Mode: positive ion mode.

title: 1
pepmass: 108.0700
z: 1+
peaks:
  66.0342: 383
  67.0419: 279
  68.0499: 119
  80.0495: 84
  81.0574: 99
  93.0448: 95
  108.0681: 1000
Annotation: Fragments with one fitting formula: 93.0448 C5H5N2+, 80.0495 C5H6N+, 68.0499 C4H6N+, 66.0342 C4H4N+. Retention time: 684 s.

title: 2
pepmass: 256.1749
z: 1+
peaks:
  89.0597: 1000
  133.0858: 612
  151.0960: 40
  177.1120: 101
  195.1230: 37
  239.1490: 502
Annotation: [M+NH4]+ of C10H22O6; probably pentaethylene glycol, OCCOCCOCCOCCOCCO or a near isomer. Confidence 0.75. Retention time: 705 s.
Structure candidates for C10H22O6 [M+NH4]+, most likely first: pentaethylene glycol, OCCOCCOCCOCCOCCO, p=46%; none of these, p=54%
Peaks: 89.0597 C4H9O2+; 133.0858 C6H13O3+; 151.0960 C6H15O4+; 177.1120 C8H17O4+ (C2H9NO2 lost); 239.1490 C10H23O6+ (NH3 lost)

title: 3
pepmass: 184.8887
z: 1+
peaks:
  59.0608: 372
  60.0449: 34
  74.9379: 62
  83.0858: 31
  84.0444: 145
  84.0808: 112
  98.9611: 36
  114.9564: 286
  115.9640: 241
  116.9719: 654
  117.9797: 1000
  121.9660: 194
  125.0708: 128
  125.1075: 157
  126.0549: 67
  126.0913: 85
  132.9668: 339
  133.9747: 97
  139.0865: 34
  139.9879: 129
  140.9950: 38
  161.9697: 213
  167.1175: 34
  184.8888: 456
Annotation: Unknown. Retention time: 706 s.

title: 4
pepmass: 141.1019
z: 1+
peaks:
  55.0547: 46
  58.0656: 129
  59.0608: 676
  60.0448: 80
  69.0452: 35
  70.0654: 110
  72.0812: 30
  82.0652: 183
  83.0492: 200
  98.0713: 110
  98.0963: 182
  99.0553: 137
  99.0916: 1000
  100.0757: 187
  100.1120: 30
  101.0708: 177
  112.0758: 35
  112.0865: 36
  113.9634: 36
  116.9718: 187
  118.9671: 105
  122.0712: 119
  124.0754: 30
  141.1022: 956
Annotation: Ion C7H13N2O+, likely [M+H]+ of C7H12N2O; structure open. Confidence 0.82. Retention time: 703 s.
Peaks: 55.0547 C4H7+ (C3H6N2O lost); 58.0656 C3H8N+ (C4H5NO lost); 59.0608 C2H7N2+ (C5H6O lost); 60.0448 C2H6NO+ (C5H7N lost); 70.0654 C4H8N+ (C3H5NO lost); 82.0652 C5H8N+ (C2H5NO lost); 83.0492 C5H7O+ (C2H6N2 lost); 98.0963 C6H12N+ (HNCO lost); 99.0553 C4H7N2O+ (C3H6 lost); 99.0916 C5H11N2+ (C2H2O lost); 100.0757 C5H10NO+ (C2H3N lost); 101.0708 C4H9N2O+ (C3H4 lost); 141.1022 C7H13N2O+ precursor

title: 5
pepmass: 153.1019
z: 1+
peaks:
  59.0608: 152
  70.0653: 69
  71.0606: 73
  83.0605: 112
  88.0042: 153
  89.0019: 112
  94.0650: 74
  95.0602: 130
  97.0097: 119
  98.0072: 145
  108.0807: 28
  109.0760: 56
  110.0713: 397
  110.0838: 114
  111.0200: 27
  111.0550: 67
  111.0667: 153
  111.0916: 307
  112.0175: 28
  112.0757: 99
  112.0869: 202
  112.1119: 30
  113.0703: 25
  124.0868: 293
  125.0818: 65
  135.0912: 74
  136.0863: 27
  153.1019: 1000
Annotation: Ion formula probably C8H13N2O+. Retention time: 703 s.

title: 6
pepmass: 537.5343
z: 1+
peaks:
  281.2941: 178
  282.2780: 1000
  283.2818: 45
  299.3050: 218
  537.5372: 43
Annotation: [M+H]+ of C34H68N2O2; a weak lead is N-[2-(hexadecanoylamino)ethyl]hexadecanamide, CCCCCCCCCCCCCCCC(=O)NCCNC(=O)CCCCCCCCCCCCCCC or something close to it. Likely class: Fatty Acyls. Confidence 0.68. Retention time: 693 s.
Structure candidates for C34H68N2O2 [M+H]+, most likely first: N-[2-(hexadecanoylamino)ethyl]hexadecanamide, CCCCCCCCCCCCCCCC(=O)NCCNC(=O)CCCCCCCCCCCCCCC, p=68%; none of these, p=32%
Peaks: 281.2941 C18H37N2+; 282.2780 C18H36NO+; 299.3050 C18H39N2O+; 537.5372 C34H69N2O2+ precursor

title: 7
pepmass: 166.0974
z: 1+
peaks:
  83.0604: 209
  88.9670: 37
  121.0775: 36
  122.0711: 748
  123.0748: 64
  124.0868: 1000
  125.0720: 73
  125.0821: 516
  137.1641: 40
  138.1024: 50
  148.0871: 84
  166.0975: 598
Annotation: Ion C8H12N3O+, likely [M+H]+ of C8H11N3O; structure open. Confidence 0.88. Retention time: 687 s.
Structure candidates for C8H11N3O [M+H]+, most likely first: N-[(2-methylpyrimidin-4-yl)methyl]acetamide, CC(=O)NCc1ccnc(C)n1, p=5%; CC(=O)Cc1cnc(C)nc1N (in silico), p=5%; Cc1ncc(CCC=O)c(N)n1 (in silico), p=3%; none of these, p=87%
Peaks: 83.0604 C4H7N2+ (C4H5NO lost); 122.0711 C6H8N3+ (C2H4O lost); 124.0868 C6H10N3+ (C2H2O lost); 138.1024 C7H12N3+ (CO lost); 148.0871 C8H10N3+ (H2O lost); 166.0975 C8H12N3O+ precursor

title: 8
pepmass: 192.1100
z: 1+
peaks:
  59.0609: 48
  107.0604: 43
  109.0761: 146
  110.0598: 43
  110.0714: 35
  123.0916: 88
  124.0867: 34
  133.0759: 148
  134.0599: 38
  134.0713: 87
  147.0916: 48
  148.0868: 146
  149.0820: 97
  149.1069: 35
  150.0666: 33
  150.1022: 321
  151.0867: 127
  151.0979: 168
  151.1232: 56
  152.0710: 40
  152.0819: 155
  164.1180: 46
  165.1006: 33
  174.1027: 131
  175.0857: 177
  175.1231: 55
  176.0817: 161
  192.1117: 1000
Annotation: Ion formula probably C10H14N3O+. Confidence 0.90. Retention time: 704 s.
Peaks: 59.0609 C2H7N2+; 107.0604 C6H7N2+ (C4H7NO lost); 109.0761 C6H9N2+ (C4H5NO lost); 110.0598 C6H8NO+ (C4H6N2 lost); 110.0714 C5H8N3+ (C5H6O lost); 123.0916 C7H11N2+ (C3H3NO lost); 124.0867 C6H10N3+ (C4H4O lost); 133.0759 C8H9N2+ (C2H5NO lost); 134.0599 C8H8NO+ (C2H6N2 lost); 134.0713 C7H8N3+ (C3H6O lost); 147.0916 C9H11N2+ (CH3NO lost); 148.0868 C8H10N3+ (C2H4O lost); 149.1069 C9H13N2+ (HNCO lost); 150.0666 C7H8N3O+ (C3H6 lost); 150.1022 C8H12N3+ (C2H2O lost); 151.0867 C8H11N2O+ (C2H3N lost); 152.0819 C7H10N3O+ (C3H4 lost); 164.1180 C9H14N3+ (CO lost); 174.1027 C10H12N3+ (H2O lost); 175.0857 C10H11N2O+ (NH3 lost); 176.0817 C9H10N3O+ (CH4 lost); 192.1117 C10H14N3O+ precursor

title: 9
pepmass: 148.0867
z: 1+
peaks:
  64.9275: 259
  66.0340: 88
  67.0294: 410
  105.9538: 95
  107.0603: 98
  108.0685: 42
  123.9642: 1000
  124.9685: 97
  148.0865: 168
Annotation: Ion formula probably C8H10N3+. Much of the strong signal is not assigned to this ion. Retention time: 688 s.

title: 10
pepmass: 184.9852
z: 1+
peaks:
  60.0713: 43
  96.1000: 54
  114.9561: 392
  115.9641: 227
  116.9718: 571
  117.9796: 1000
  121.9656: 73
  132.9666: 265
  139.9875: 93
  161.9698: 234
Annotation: Likely inorganic or metal-containing ion. Confidence 0.80. Retention time: 688 s.

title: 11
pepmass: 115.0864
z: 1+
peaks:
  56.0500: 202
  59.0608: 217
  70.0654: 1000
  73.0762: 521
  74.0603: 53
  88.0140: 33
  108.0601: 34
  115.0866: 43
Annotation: Ion C5H11N2O+, likely [M+H]+ of C5H10N2O; structure open. Confidence 0.73. Retention time: 695 s.
Peaks: 56.0500 C3H6N+ (C2H5NO lost); 59.0608 C2H7N2+ (C3H4O lost); 70.0654 C4H8N+ (CH3NO lost); 73.0762 C3H9N2+ (C2H2O lost); 74.0603 C3H8NO+ (C2H3N lost); 115.0866 C5H11N2O+ precursor

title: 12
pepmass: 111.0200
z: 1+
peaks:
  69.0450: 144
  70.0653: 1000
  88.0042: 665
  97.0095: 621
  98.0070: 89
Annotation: No confident match or formula. Retention time: 694 s.

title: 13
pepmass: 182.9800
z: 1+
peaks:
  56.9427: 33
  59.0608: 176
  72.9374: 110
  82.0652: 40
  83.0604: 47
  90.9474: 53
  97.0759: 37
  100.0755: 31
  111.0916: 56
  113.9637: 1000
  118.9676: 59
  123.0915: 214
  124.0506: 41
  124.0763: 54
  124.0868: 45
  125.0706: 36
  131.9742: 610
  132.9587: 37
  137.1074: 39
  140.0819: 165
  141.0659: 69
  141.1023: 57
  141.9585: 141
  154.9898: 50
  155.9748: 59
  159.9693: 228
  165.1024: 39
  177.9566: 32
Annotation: Likely iron adduct ion: FeC6H9NS+. Confidence 0.73. Retention time: 705 s.

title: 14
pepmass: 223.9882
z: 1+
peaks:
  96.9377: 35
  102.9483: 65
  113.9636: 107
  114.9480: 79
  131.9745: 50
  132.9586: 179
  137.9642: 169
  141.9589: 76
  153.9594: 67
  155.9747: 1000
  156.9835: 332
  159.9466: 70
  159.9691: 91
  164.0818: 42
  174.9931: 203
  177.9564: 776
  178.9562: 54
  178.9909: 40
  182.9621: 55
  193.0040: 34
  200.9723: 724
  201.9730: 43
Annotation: Likely inorganic or metal-containing ion. Confidence 0.80. Retention time: 706 s.

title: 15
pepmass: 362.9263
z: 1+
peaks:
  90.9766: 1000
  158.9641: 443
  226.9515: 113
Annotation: Likely salt cluster ion: C5H5O10Na6+. Confidence 0.94. Retention time: 707 s.

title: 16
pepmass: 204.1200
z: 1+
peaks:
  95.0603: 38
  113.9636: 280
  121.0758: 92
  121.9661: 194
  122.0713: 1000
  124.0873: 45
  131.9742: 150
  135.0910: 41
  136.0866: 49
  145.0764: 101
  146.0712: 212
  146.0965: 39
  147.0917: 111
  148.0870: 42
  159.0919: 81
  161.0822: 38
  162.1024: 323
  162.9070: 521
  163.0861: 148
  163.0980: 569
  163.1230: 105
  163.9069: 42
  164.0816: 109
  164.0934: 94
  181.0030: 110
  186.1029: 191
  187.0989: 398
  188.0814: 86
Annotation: Fragments with one fitting formula: 121.0758 C7H9N2+. Retention time: 707 s.

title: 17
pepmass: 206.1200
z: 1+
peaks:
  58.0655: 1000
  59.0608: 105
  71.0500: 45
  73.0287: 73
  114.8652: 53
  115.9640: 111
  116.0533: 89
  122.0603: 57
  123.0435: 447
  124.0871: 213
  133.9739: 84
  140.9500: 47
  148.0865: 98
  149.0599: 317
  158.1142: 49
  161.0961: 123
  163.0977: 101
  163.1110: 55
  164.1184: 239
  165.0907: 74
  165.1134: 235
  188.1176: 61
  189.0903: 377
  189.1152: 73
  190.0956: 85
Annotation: Fragments with one fitting formula: 73.0287 C3H5O2+, 58.0655 C3H8N+. Retention time: 703 s.

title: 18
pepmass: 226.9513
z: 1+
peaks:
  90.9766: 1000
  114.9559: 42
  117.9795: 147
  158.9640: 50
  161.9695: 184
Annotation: Likely inorganic or metal-containing ion. Confidence 0.80. Retention time: 697 s.

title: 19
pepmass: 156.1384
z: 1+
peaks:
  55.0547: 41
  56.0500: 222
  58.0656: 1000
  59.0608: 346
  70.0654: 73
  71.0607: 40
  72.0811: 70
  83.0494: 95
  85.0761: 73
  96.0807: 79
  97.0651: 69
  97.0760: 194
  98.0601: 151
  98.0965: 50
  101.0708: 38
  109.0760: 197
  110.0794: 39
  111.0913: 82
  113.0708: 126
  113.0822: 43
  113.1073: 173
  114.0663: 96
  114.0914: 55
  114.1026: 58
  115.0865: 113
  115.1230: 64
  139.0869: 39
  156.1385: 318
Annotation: Ion C9H18NO+, likely [M+H]+ of C9H17NO; structure open. Confidence 0.82. Retention time: 705 s.
Structure candidates for C9H17NO [M+H]+, most likely first: Triacetonamine, CC1(C)CC(=O)CC(C)(C)N1, p=44%; 3-methyl-N-(2-methylpropyl)but-2-enamide, CC(C)=CC(=O)NCC(C)C, p=6%; none of these, p=50%
Peaks: 55.0547 C4H7+; 56.0500 C3H6N+; 58.0656 C3H8N+ (C6H10O lost); 70.0654 C4H8N+ (C5H10O lost); 72.0811 C4H10N+ (C5H8O lost); 83.0494 C5H7O+ (C4H11N lost); 96.0807 C6H10N+ (C3H8O lost); 97.0651 C6H9O+ (C3H9N lost); 98.0601 C5H8NO+ (C4H10 lost); 98.0965 C6H12N+ (C3H6O lost); 114.0914 C6H12NO+ (C3H6 lost); 156.1385 C9H18NO+ precursor

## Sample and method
Source: Homo sapiens
Mass spectrometer: Q Exactive
Study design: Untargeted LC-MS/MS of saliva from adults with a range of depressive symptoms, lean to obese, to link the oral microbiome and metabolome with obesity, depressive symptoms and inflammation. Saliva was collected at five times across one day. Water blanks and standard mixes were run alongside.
Sample metadata: material: saliva; time: 16:00 h; extract: 80% methanol
Project: SEED - Saliva Dataset
